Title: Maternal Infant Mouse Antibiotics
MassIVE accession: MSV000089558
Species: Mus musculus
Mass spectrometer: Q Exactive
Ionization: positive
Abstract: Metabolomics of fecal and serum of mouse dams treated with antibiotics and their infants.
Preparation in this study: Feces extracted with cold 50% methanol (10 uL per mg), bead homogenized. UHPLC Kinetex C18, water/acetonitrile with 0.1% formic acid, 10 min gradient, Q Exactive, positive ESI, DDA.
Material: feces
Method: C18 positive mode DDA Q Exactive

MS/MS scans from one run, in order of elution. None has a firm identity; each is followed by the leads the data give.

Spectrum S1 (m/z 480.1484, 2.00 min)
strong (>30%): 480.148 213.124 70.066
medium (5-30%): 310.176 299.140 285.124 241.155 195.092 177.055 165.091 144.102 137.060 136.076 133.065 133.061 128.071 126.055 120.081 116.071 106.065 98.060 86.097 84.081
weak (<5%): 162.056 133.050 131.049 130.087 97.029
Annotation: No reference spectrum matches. No confident formula. Small ions: 165.091 C10H13O2+, 144.102 C7H14NO2+, 136.076 C8H10NO+, 133.050 C5H9O4+, 130.087 C6H12NO2+, 128.071 C6H10NO2+, 126.055 C6H8NO2+, 120.081 C8H10N+, 116.071 C5H10NO2+, 106.065 C7H8N+, 98.060 C5H8NO+, 97.029 C5H5O2+, 86.097 C5H12N+, 84.081 C5H10N+, 70.066 C4H8N+.

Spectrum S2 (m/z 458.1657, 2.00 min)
strong (>30%): 192.066 [C10H10NO3+] 174.055 [C10H8NO2+] 146.060 [C9H8NO+]
medium (5-30%): 373.176 230.078 229.155 193.069 147.064 127.039 [C6H7O3+] 116.071 [C5H10NO2+] 109.029 [C6H5O2+] 106.065 [C7H8N+] 103.039 [C4H7O3+] 97.029 [C5H5O2+] 86.097 [C5H12N+] 85.029 [C4H5O2+] 70.066 [C4H8N+]
weak (<5%): 145.050 [C6H9O4+] 136.076 [C8H10NO+] 84.081 [C5H10N+] 81.034 [C5H5O+] 69.034 [C4H5O+]
Annotation: Ion formula probably C20H28NO11+. Confidence 0.66.

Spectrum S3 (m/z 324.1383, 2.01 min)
strong (>30%): 324.138 [C15H22N3O3S+ (precursor)] 177.055 [C10H9O3+] 106.065 [C7H8N+]
medium (5-30%): 307.111 [C15H19N2O3S+ loss of NH3] 306.181 305.161 279.117 [C14H19N2O2S+ loss of CH3NO] 261.106 [C14H17N2OS+ loss of CH5NO2] 211.145 [C11H19N2O2+] 193.050 189.069 [C7H13N2O2S+] 183.150 [C10H19N2O+] 178.087 [C10H12NO2+] 178.058 175.087 [C10H11N2O+] 174.059 [C7H12NO2S+] 162.055 [C9H8NO2+] 160.043 [C6H10NO2S+] 151.087 [C8H11N2O+] 147.092 [C9H11N2+] 145.029 [C9H5O2+] 134.060 [C8H8NO+] 129.114 128.053 [C6H10NS+] 116.071 [C5H10NO2+] 112.087 [C5H10N3+] 110.072 [C5H8N3+] 70.066 [C4H8N+]
Annotation: [M+H]+ of C15H21N3O3S; best candidate, uncertain: CC1(C)SC(CNC(=O)C(N)c2ccccc2)NC1C(=O)O. Confidence 0.61.
Candidates for C15H21N3O3S [M+H]+, with the chance of each: CC1(C)SC(CNC(=O)C(N)c2ccccc2)NC1C(=O)O 0.61; CC1(C)SC(C(N)C(=O)NCc2ccccc2)NC1C(=O)O 0.04; other 0.35

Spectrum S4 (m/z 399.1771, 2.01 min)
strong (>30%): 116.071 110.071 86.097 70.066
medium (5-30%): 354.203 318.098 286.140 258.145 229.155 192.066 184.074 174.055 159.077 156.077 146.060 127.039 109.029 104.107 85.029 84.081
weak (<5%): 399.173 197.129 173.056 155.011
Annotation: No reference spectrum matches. No confident formula. Small ions: 159.077 C6H11N2O3+, 156.077 C6H10N3O2+, 127.039 C6H7O3+, 116.071 C5H10NO2+, 110.071 C5H8N3+, 109.029 C6H5O2+, 104.107 C5H14NO+, 86.097 C5H12N+, 85.029 C4H5O2+, 84.081 C5H10N+, 70.066 C4H8N+.

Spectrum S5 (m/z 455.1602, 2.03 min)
strong (>30%): 106.065 [C7H8N+]
medium (5-30%): 333.091 [C16H17N2O4S+] 296.125 [C13H18N3O5+] 278.114 [C13H16N3O4+] 261.087 251.103 [C12H15N2O4+] 233.092 [C12H13N2O3+] 191.082 [C10H11N2O2+] 173.071 [C10H9N2O+] 160.043 [C6H10NO2S+] 146.060 [C9H8NO+] 145.061 [C5H9N2O3+] 116.071 [C5H10NO2+] 107.069 70.066 [C4H8N+]
weak (<5%): 84.081 [C5H10N+] 72.081 [C4H10N+]
Annotation: C19H27N4O7S+; most likely C19H26N4O7S as [M+H]+. No structure assigned. Confidence 0.89.
Candidates for C19H26N4O7S [M+H]+, with the chance of each: CC1(C)SC(C(NC(=O)C(N)c2ccccc2)C(=O)NC(CO)C(=O)O)NC1C(=O)O (in silico) 0.18; other 0.82

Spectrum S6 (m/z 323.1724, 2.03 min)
strong (>30%): 323.172 [C15H23N4O4+ (precursor)] 193.050 [C10H9O4+] 177.055 [C10H9O3+] 162.055 [C9H8NO2+]
medium (5-30%): 307.111 306.146 [C15H20N3O4+ loss of NH3] 279.116 264.123 [C14H18NO4+ loss of CH5N3] 194.053 189.069 178.058 175.087 [C10H11N2O+] 174.059 163.039 [C9H7O3+] 161.024 [C9H5O3+] 160.043 151.087 [C8H11N2O+] 147.092 [C9H11N2+] 145.029 [C9H5O2+] 134.060 [C8H8NO+] 133.029 [C8H5O2+] 128.053 116.071 [C5H10NO2+] 115.087 [C5H11N2O+] 114.103 [C5H12N3+] 106.065 [C7H8N+] 72.081 [C4H10N+] 70.066 [C4H8N+]
Annotation: C15H23N4O4+; most likely C15H22N4O4 as [M+H]+. No structure assigned. Confidence 0.70.

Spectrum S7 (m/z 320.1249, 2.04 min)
strong (>30%): 274.119 [C14H16N3O3+ loss of CH2O2] 205.098 [C11H13N2O2+] 188.071 [C11H10NO2+] 159.092 [C10H11N2+] 146.060 [C9H8NO+]
medium (5-30%): 320.125 [C15H18N3O5+ (precursor)] 303.146 285.135 276.208 256.108 [C14H14N3O2+ loss of CH2O2 + H2O] 189.074 181.086 [C10H13O3+] 177.055 [C10H9O3+] 174.132 166.086 [C9H12NO2+] 158.084 155.045 [C6H7N2O3+] 151.076 [C9H11O2+] 143.045 [C5H7N2O3+] 137.060 [C8H9O2+] 132.081 [C9H10N+] 130.065 [C9H8N+] 127.098 120.081 [C8H10N+] 102.055 [C4H8NO2+] 86.097 [C5H12N+] 74.024 [C2H4NO2+] 70.029 [C3H4NO+]
Annotation: Tentatively aspartyltryptophan, NC(CC(=O)O)C(=O)NC(Cc1c[nH]c2ccccc12)C(=O)O or a related isomer (C15H17N3O5, [M+H]+). Confidence 0.50.
Candidates for C15H17N3O5 [M+H]+, with the chance of each: aspartyltryptophan, NC(CC(=O)O)C(=O)NC(Cc1c[nH]c2ccccc12)C(=O)O 0.06; NC(CC(=O)NC(Cc1c[nH]c2ccccc12)C(=O)O)C(=O)O 0.04; other 0.90

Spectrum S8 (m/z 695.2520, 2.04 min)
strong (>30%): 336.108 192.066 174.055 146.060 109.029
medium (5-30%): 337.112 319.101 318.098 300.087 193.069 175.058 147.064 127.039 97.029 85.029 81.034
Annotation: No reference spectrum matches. No confident formula. Small ions: 127.039 C6H7O3+, 109.029 C6H5O2+, 97.029 C5H5O2+, 85.029 C4H5O2+, 81.034 C5H5O+.
